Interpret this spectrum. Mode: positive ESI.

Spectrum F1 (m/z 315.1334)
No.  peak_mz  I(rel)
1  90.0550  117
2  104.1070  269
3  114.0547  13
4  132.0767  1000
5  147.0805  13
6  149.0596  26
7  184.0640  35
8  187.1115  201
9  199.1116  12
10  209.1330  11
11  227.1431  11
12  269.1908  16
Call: Small ions: 104.1070 C5H14NO+, 90.0550 C3H8NO2+. Elutes at 0.4 min.

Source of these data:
Source given for the study: environmental samples
Mass spectrometer: Q Exactive
Study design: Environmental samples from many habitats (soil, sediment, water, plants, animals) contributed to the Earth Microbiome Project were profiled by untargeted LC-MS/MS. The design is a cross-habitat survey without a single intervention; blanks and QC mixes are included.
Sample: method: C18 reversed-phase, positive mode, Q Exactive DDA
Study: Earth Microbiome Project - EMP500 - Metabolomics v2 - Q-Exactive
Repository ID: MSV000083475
